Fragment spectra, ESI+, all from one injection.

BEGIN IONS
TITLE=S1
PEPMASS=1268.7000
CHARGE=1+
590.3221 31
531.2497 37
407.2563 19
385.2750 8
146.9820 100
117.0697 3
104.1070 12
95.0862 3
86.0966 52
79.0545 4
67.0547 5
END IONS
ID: Small ions: 104.1070 C5H14NO+, 86.0966 C5H12N+. tR 6.0 min.

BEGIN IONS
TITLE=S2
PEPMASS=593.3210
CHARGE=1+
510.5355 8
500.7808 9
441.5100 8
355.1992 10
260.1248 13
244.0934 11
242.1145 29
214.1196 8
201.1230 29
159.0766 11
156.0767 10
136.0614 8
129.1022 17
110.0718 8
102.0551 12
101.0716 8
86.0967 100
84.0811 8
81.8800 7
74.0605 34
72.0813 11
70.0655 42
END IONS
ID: Small ions: 159.0766 C6H11N2O3+, 156.0767 C6H10N3O2+, 110.0718 C5H8N3+, 102.0551 C4H8NO2+, 101.0716 C4H9N2O+, 86.0967 C5H12N+, 84.0811 C5H10N+, 74.0605 C3H8NO+, 72.0813 C4H10N+, 70.0655 C4H8N+. tR 0.9 min.

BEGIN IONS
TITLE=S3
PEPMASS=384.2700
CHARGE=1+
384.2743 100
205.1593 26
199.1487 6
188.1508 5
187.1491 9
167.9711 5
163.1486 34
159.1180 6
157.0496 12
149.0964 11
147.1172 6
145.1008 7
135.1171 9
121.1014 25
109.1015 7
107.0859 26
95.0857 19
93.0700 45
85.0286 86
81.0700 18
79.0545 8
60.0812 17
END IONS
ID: Small ions: 163.1486 C12H19+, 157.0496 C7H9O4+, 149.0964 C10H13O+, 147.1172 C11H15+, 145.1008 C11H13+, 135.1171 C10H15+, 121.1014 C9H13+, 109.1015 C8H13+, 107.0859 C8H11+, 95.0857 C7H11+, 93.0700 C7H9+, 85.0286 C4H5O2+, 81.0700 C6H9+, 79.0545 C6H7+, 60.0812 C3H10N+. tR 4.5 min.

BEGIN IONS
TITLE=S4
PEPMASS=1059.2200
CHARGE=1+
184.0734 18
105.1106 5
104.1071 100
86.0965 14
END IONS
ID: Small ions: 104.1071 C5H14NO+, 86.0965 C5H12N+. tR 6.9 min.

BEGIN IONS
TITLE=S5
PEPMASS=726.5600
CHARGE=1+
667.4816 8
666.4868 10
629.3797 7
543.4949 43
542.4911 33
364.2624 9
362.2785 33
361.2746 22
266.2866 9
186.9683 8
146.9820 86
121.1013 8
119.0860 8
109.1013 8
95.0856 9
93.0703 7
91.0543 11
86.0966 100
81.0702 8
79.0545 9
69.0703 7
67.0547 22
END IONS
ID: Small ions: 121.1013 C9H13+, 119.0860 C9H11+, 109.1013 C8H13+, 95.0856 C7H11+, 93.0703 C7H9+, 91.0543 C7H7+, 86.0966 C5H12N+, 81.0702 C6H9+, 79.0545 C6H7+, 69.0703 C5H9+, 67.0547 C5H7+. tR 7.9 min.

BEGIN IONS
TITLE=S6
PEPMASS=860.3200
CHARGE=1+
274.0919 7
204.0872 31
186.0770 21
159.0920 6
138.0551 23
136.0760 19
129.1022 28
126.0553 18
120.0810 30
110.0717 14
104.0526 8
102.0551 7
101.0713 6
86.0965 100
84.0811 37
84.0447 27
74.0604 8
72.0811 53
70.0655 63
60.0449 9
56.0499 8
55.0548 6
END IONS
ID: Small ions: 159.0920 C10H11N2+, 138.0551 C7H8NO2+, 136.0760 C8H10NO+, 126.0553 C6H8NO2+, 120.0810 C8H10N+, 110.0717 C5H8N3+, 102.0551 C4H8NO2+, 101.0713 C4H9N2O+, 86.0965 C5H12N+, 84.0811 C5H10N+, 84.0447 C4H6NO+, 74.0604 C3H8NO+, 72.0811 C4H10N+, 70.0655 C4H8N+, 60.0449 C2H6NO+, 56.0499 C3H6N+, 55.0548 C4H7+. tR 5.2 min.

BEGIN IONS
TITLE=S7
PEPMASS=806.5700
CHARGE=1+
301.3820 3
194.4849 3
184.0733 100 C5H15NO4P+
146.9817 14
99.6052 3
86.0965 14 C5H12N+
END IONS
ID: Lipid PC 38:6 (C46H80NO8P, [M+H]+); chains and positions are not fixed. tR 7.9 min.

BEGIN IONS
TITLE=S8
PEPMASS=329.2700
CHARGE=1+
325.1682 13
324.1567 9
306.1456 27
305.1429 24
279.2320 100 C18H31O2+
261.2218 22 C18H29O+
250.0655 5
243.2139 6
149.1335 7 C11H17+
147.1173 11 C11H15+
135.1165 11 C10H15+
123.1166 17 C9H15+
121.1010 11 C9H13+
109.1016 42 C8H13+
107.0855 6 C8H11+
95.0858 67 C7H11+
93.0700 9 C7H9+
85.0650 6 C5H9O+
83.0857 6 C6H11+
81.0699 41 C6H9+
69.0703 10 C5H9+
67.0547 27 C5H7+
END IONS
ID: C19H37O4+; most likely C19H36O4 as [M+H]+. No structure assigned. tR 5.0 min.

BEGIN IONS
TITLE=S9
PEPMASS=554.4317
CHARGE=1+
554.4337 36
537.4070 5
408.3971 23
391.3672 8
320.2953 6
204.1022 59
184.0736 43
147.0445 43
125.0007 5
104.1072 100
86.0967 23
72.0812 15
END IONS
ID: Small ions: 104.1072 C5H14NO+, 86.0967 C5H12N+, 72.0812 C4H10N+. tR 6.1 min.

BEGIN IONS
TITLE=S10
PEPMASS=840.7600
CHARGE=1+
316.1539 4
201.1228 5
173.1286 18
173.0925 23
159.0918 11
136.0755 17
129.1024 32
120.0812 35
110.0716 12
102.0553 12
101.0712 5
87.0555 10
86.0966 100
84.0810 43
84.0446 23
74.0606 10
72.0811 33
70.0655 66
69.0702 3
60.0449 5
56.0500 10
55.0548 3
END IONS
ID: Small ions: 173.1286 C8H17N2O2+, 173.0925 C7H13N2O3+, 159.0918 C10H11N2+, 136.0755 C8H10NO+, 120.0812 C8H10N+, 110.0716 C5H8N3+, 102.0553 C4H8NO2+, 87.0555 C3H7N2O+, 86.0966 C5H12N+, 84.0810 C5H10N+, 84.0446 C4H6NO+, 74.0606 C3H8NO+, 72.0811 C4H10N+, 70.0655 C4H8N+, 60.0449 C2H6NO+, 56.0500 C3H6N+. tR 5.2 min.

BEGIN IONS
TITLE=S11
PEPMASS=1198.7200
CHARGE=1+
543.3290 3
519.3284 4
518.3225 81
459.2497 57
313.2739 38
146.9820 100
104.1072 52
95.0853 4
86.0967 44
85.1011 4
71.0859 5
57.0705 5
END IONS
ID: Small ions: 104.1072 C5H14NO+, 86.0967 C5H12N+, 71.0859 C5H11+. tR 6.2 min.

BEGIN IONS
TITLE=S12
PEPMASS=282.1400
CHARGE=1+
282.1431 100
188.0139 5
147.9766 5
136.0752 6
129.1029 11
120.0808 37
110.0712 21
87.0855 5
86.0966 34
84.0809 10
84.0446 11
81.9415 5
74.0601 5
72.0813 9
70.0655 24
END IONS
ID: Small ions: 110.0712 C5H8N3+, 74.0601 C3H8NO+, 72.0813 C4H10N+, 70.0655 C4H8N+. tR 1.7 min.

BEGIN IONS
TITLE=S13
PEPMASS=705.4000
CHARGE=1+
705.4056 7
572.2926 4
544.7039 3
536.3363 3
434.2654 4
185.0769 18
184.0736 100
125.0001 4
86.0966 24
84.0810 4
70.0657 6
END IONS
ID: Small ions: 86.0966 C5H12N+, 70.0657 C4H8N+. tR 6.8 min.

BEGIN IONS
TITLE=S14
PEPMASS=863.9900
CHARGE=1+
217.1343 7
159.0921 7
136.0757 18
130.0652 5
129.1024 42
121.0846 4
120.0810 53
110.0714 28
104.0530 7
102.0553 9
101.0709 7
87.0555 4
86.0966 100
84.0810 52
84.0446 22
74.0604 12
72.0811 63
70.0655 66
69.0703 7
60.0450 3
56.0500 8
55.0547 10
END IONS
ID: Small ions: 159.0921 C10H11N2+, 136.0757 C8H10NO+, 120.0810 C8H10N+, 110.0714 C5H8N3+, 102.0553 C4H8NO2+, 101.0709 C4H9N2O+, 86.0966 C5H12N+, 84.0810 C5H10N+, 84.0446 C4H6NO+, 74.0604 C3H8NO+, 72.0811 C4H10N+, 70.0655 C4H8N+, 69.0703 C5H9+, 56.0500 C3H6N+, 55.0547 C4H7+. tR 4.5 min.

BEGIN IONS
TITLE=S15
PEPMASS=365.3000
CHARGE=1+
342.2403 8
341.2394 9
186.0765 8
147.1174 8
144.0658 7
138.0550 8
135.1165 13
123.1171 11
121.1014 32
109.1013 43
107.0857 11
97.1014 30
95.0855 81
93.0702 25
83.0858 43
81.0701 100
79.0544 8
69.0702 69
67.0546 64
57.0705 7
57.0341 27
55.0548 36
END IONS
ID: Small ions: 147.1174 C11H15+, 144.0658 C6H10NO3+, 138.0550 C7H8NO2+, 135.1165 C10H15+, 123.1171 C9H15+, 121.1014 C9H13+, 109.1013 C8H13+, 107.0857 C8H11+, 97.1014 C7H13+, 95.0855 C7H11+, 93.0702 C7H9+, 83.0858 C6H11+, 81.0701 C6H9+, 79.0544 C6H7+, 69.0702 C5H9+, 67.0546 C5H7+, 57.0705 C4H9+, 57.0341 C3H5O+, 55.0548 C4H7+. Candidate ion formulas, none certain: C18H41N2O5+, score 0.09. tR 6.9 min.

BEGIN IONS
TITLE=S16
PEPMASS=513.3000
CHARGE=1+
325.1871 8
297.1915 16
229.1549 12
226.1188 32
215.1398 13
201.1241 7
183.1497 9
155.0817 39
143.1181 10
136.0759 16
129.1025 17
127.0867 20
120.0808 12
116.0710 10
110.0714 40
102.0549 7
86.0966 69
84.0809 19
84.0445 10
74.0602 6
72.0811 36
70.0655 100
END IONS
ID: Small ions: 155.0817 C7H11N2O2+, 143.1181 C7H15N2O+, 136.0759 C8H10NO+, 127.0867 C6H11N2O+, 120.0808 C8H10N+, 116.0710 C5H10NO2+, 110.0714 C5H8N3+, 102.0549 C4H8NO2+, 86.0966 C5H12N+, 84.0809 C5H10N+, 84.0445 C4H6NO+, 74.0602 C3H8NO+, 72.0811 C4H10N+, 70.0655 C4H8N+. tR 2.7 min.

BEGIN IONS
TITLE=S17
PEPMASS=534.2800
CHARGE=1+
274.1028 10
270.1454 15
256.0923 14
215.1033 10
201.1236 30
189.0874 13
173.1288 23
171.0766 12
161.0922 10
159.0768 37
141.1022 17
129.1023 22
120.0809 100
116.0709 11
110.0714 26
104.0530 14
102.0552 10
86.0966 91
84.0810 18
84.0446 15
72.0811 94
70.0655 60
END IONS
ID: Small ions: 173.1288 C8H17N2O2+, 171.0766 C7H11N2O3+, 161.0922 C6H13N2O3+, 159.0768 C6H11N2O3+, 141.1022 C7H13N2O+, 120.0809 C8H10N+, 116.0709 C5H10NO2+, 110.0714 C5H8N3+, 102.0552 C4H8NO2+, 86.0966 C5H12N+, 84.0810 C5H10N+, 84.0446 C4H6NO+, 72.0811 C4H10N+, 70.0655 C4H8N+. Candidate ion formulas, none certain: C27H40N3O8+, score 0.08. tR 2.5 min.

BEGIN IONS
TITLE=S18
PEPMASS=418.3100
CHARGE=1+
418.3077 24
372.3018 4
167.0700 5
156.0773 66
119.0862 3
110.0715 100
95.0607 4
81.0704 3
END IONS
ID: Small ions: 156.0773 C6H10N3O2+, 110.0715 C5H8N3+. Candidate ion formulas, none certain: C21H44N3O3S+, score 0.15. tR 5.7 min.

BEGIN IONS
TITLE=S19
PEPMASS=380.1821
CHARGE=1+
281.1128 11 C13H17N2O5+
235.1078 9 C12H15N2O3+
215.1031 20 C9H15N2O4+
187.1079 21 C8H15N2O3+
186.1240 7 C8H16N3O2+
170.0604 6 C11H8NO+
169.0975 20 C8H13N2O2+
166.0865 24 C9H12NO2+
159.0920 7 C10H11N2+
156.0768 7 C6H10N3O2+
143.1183 7 C7H15N2O+
129.1024 24
120.0809 50 C8H10N+
110.0713 22 C5H8N3+
102.0550 7 C4H8NO2+
86.0966 68 C5H12N+
84.0810 28 C5H10N+
84.0446 18 C4H6NO+
74.0604 8 C3H8NO+
72.0811 100 C4H10N+
70.0655 55 C4H8N+
55.0548 6 C4H7+
END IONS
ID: Tentatively Val-Asp-Phe, CC(C)C(N)C(=O)NC(CC(=O)O)C(=O)NC(Cc1ccccc1)C(=O)O or a related isomer (C18H25N3O6, [M+H]+). tR 2.5 min.
Possible structures for C18H25N3O6 [M+H]+ (probability): Val-Asp-Phe, CC(C)C(N)C(=O)NC(CC(=O)O)C(=O)NC(Cc1ccccc1)C(=O)O (0.57) | not listed (0.43)

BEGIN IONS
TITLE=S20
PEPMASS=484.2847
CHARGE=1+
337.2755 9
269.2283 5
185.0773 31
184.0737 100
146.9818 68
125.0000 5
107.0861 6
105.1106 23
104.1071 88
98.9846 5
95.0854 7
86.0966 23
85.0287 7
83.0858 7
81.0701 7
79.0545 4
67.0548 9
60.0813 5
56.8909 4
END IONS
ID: Small ions: 107.0861 C8H11+, 104.1071 C5H14NO+, 95.0854 C7H11+, 86.0966 C5H12N+, 85.0287 C4H5O2+, 83.0858 C6H11+, 81.0701 C6H9+, 67.0548 C5H7+, 60.0813 C3H10N+. tR 6.0 min.

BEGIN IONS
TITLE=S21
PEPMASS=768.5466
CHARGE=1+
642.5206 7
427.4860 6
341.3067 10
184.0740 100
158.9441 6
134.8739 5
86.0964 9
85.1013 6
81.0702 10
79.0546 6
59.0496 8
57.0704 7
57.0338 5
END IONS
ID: Small ions: 86.0964 C5H12N+, 85.1013 C6H13+, 81.0702 C6H9+, 79.0546 C6H7+, 59.0496 C3H7O+, 57.0704 C4H9+, 57.0338 C3H5O+. tR 9.2 min.

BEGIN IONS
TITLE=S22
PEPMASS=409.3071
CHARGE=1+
340.6978 7
337.2047 10
335.1634 7
184.0729 8
147.0770 34 C5H11N2O3+
130.0501 100 C5H8NO3+
129.0660 41 C5H9N2O2+
123.0433 7 C7H7O2+
113.0007 6
109.1012 9 C8H13+
104.1070 7 C5H14NO+
101.0710 10 C4H9N2O+
95.0855 8 C7H11+
84.0446 26 C4H6NO+
83.0607 27 C4H7N2+
81.0703 8 C6H9+
62.0608 7 C2H8NO+
END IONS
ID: A weak lead: FA 18:2 amide of glutamine, C23H40N2O4, [M+H]+. tR 6.5 min.

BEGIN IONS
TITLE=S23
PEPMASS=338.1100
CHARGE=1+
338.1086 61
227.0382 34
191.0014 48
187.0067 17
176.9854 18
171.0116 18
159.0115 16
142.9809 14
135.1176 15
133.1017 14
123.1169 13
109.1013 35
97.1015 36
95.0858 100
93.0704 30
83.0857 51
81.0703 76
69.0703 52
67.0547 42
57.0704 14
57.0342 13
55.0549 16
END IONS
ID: Small ions: 135.1176 C10H15+, 133.1017 C10H13+, 123.1169 C9H15+, 109.1013 C8H13+, 97.1015 C7H13+, 95.0858 C7H11+, 93.0704 C7H9+, 83.0857 C6H11+, 81.0703 C6H9+, 69.0703 C5H9+, 67.0547 C5H7+, 57.0704 C4H9+, 55.0549 C4H7+. Candidate ion formulas, none certain: C13H24NO5S2+, score 0.23. tR 7.5 min.

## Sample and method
Organism or sample type: Mus musculus
Instrument: Q Exactive
Preparation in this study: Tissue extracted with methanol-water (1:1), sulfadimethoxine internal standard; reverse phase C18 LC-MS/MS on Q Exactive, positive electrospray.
Material: jejunum
Method: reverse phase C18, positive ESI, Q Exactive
Extract: methanol-water (1:1)
Study: ABX 3D Mouse Plates 1-16
MassIVE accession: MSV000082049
